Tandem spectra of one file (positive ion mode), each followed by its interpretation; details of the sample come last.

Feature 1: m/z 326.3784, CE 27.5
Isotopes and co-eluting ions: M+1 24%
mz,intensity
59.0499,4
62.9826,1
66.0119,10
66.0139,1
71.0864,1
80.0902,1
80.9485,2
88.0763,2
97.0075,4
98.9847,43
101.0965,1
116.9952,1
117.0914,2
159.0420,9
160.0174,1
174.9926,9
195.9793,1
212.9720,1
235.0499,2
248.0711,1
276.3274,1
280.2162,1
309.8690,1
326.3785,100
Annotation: Ion formula probably C22H48N+. The call may need more than this one scan. tR 7.8 min.

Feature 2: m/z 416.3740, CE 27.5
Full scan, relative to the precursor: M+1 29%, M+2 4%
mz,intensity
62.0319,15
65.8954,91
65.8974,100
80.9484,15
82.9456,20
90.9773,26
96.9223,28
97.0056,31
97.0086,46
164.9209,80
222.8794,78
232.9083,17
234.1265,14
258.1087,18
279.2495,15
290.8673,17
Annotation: Ion formula probably C24H50NO4+. This scan alone may not settle the call. Some main peaks are unassigned, so the spectrum may be mixed. tR 7.9 min.

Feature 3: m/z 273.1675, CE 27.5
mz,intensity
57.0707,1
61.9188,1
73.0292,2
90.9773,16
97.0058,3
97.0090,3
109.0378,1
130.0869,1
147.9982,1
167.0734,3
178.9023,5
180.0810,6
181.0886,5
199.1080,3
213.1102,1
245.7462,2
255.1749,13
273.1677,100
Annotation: The ion is C12H26NaO5+. Another ion of the same compound would help confirm this. The spectrum may be mixed. tR 7.9 min.

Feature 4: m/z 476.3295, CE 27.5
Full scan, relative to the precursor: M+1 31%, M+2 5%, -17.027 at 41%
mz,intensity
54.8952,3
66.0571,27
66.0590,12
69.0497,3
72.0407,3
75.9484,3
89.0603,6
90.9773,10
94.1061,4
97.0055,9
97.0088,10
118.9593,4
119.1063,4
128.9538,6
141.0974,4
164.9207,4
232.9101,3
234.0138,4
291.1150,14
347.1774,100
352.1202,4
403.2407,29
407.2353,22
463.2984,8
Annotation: Low-mass fragments fit 89.0603 C4H9O2+. Ranked ion formulas (unconfirmed): C28H47NO3P+ (38% of fragment height). tR 7.9 min.

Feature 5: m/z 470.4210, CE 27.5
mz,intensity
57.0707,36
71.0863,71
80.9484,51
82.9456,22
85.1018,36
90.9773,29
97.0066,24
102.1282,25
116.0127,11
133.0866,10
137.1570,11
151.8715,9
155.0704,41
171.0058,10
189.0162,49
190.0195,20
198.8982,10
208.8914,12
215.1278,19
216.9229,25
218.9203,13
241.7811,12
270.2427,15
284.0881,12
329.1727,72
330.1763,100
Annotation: Ion formula probably C28H56NO4+. This scan alone may not settle the call. The spectrum may be mixed. tR 7.8 min.

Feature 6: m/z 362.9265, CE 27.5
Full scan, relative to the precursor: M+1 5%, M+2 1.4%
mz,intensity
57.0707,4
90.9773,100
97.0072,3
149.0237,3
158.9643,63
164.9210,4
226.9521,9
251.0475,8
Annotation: Probably not a sample metabolite as such: salt cluster ion, C5H5O10Na6+. (p = 0.94). tR 7.8 min.

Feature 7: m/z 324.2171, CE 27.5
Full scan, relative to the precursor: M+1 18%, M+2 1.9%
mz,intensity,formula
57.0707,16,C4H9+
59.0500,20,C3H7O+
66.0555,11,
66.0571,83,
66.8816,6,
73.0844,6,
80.9486,15,
87.0447,11,C4H7O2+
97.0086,16,
101.0602,26,C5H9O2+
101.0966,15,C6H13O+
115.0758,13,C6H11O2+
120.0035,19,
147.9982,9,
149.0236,100,C8H5O3+ (loss of C10H25NO)
209.0808,13,
Annotation: Ion formula probably C18H30NO4+. (p = 0.84). tR 7.9 min.
Structure candidates for C18H26O4 [M+NH4]+, most likely first: 4-O-heptyl 1-O-propyl benzene-1,4-dicarboxylate, CCCCCCCOC(=O)c1ccc(C(=O)OCCC)cc1: 0.07; CCCOC(=O)c1ccccc1C(=O)OC(C(C)C)C(C)C: 0.04; not listed: 0.89

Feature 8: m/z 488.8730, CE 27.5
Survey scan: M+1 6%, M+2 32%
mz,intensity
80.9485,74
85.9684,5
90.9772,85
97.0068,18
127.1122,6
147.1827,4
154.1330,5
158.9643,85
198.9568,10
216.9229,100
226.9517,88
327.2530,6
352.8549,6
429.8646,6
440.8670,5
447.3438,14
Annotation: Likely inorganic or metal-containing ion. (p = 0.80). tR 7.8 min.

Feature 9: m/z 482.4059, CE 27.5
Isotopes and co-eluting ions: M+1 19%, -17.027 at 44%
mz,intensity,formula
63.0352,5,
69.0046,5,
71.0863,6,C5H11+
82.9454,5,
89.0603,100,
90.9772,11,
97.0057,10,
97.0089,13,
133.0863,93,
149.1176,14,C7H17O3+
158.9642,7,
159.2045,5,
177.1125,28,
218.9203,7,
220.9350,10,
234.9564,6,
239.1488,9,
260.1583,5,
265.1006,5,
278.8941,10,
283.1751,38,
453.4908,6,
Annotation: Likely formula C25H52O7 ([M+NH4]+, ion C25H56NO7+). (p = 0.88). tR 7.9 min.
Structure candidates for C25H52O7 [M+NH4]+, most likely first: CCCCCCCCCCCCCOCCOCCOCCOCCOCCOCCO: 0.27; CCCCCCCCCCCC(C)OCCOCCOCCOCCOCCOCCO (in silico): 0.08; not listed: 0.65

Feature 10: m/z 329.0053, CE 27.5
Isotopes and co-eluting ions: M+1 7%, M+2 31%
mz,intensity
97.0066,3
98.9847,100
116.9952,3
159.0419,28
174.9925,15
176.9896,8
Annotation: Ion formula probably C9H19Cl3O4P+. The selected precursor is its M+2 isotope peak. tR 7.8 min.

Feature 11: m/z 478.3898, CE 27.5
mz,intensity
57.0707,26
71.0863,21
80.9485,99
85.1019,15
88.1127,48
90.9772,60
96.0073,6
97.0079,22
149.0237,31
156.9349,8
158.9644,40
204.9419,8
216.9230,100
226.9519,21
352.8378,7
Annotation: Ion formula probably C29H52NO4+. This scan alone may not settle the call. Some main peaks are unassigned, so the spectrum may be mixed. The spectrum may be mixed. tR 7.8 min.

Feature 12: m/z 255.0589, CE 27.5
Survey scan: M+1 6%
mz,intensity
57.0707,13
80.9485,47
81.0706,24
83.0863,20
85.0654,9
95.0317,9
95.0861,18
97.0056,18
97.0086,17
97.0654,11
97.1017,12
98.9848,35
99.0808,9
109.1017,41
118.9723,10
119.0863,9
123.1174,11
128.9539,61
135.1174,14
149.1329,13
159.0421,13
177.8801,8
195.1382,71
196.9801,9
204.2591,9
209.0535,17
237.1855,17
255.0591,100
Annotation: Mass differences fit CH2O2 to 209.0535. tR 7.8 min.

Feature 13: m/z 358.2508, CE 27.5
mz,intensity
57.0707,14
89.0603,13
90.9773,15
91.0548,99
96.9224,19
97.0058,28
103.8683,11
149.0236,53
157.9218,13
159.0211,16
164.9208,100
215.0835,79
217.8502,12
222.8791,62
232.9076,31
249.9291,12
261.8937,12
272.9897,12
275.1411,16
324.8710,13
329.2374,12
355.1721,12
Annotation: Low-mass fragments fit 91.0548 C7H7+, 89.0603 C4H9O2+, 57.0707 C4H9+. The spectrum may be mixed. tR 7.9 min.

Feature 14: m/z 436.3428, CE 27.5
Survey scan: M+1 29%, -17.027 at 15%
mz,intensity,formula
57.0708,15,C4H9+
71.0863,26,C5H11+
74.0972,3,
80.9485,3,
96.9223,9,
97.0077,5,
106.9511,2,
113.1329,4,
149.0236,100,C8H5O3+
164.9207,18,
167.0341,30,C8H7O4+
191.0706,15,C11H11O3+
209.0810,18,C11H13O4+
232.9082,24,
300.8958,3,
Annotation: Tentatively Diisononyl phthalate, CC(C)CCCCCCOC(=O)c1ccccc1C(=O)OCCCCCCC(C)C or a related isomer (C26H42O4, [M+NH4]+). Likely class: Benzene and substituted derivatives. (p = 0.68). tR 7.8 min.
Structure candidates for C26H42O4 [M+NH4]+, most likely first: Diisononyl phthalate, CC(C)CCCCCCOC(=O)c1ccccc1C(=O)OCCCCCCC(C)C: 0.27; 3-O-pentadecyl 1-O-propyl benzene-1,3-dicarboxylate, CCCCCCCCCCCCCCCOC(=O)c1cccc(C(=O)OCCC)c1: 0.03; Dinonyl phthalate, CCCCCCCCCOC(=O)c1ccccc1C(=O)OCCCCCCCCC: 0.03; Octyl decyl phthalate, CCCCCCCCCCOC(=O)c1ccccc1C(=O)OCCCCCCCC: 0.03; not listed: 0.64

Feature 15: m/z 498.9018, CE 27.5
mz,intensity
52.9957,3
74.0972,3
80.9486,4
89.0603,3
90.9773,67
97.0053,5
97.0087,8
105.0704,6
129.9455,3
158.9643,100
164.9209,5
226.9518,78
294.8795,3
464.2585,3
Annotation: Probably not a sample metabolite as such: salt cluster ion, C7H3O10F6Na6+. (p = 0.96) The spectrum may be mixed. tR 7.8 min.

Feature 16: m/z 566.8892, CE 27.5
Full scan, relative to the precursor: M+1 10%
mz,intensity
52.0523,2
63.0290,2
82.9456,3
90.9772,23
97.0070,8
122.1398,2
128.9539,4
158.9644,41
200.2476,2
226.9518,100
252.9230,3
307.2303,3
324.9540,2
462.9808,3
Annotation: Likely inorganic or metal-containing ion. (p = 0.80). tR 7.8 min.

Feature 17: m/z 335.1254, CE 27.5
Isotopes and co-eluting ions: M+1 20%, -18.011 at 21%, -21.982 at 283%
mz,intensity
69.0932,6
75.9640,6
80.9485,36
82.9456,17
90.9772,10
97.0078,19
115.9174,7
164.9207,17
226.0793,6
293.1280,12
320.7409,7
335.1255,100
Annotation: The ion is C19H20NaO4+. Another ion of the same compound would help confirm this. Some main peaks are unassigned, so the spectrum may be mixed. tR 7.8 min.

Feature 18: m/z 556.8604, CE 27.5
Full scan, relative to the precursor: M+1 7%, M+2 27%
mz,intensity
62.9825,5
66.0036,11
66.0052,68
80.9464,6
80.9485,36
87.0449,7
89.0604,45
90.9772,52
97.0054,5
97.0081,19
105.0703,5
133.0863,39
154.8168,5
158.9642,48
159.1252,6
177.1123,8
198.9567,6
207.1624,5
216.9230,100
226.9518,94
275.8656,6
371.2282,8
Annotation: Likely inorganic or metal-containing ion. (p = 0.80). tR 7.8 min.

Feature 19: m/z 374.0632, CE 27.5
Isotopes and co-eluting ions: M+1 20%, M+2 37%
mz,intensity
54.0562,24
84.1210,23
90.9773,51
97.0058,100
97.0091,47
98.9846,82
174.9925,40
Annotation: Likely inorganic or metal-containing ion. This scan alone may not settle the call. (p = 0.78). tR 7.8 min.

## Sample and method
Source: Homo sapiens
Mass spectrometer: Thermo Q Exactive Orbitrap
Run details: strain: TERT-hWA; method: hexane phase; reversed phase C18; positive mode; extract: hexane phase; treatment: adipogenic differentiation cocktail; time: day 12; material: Adipocyte spheroids
Data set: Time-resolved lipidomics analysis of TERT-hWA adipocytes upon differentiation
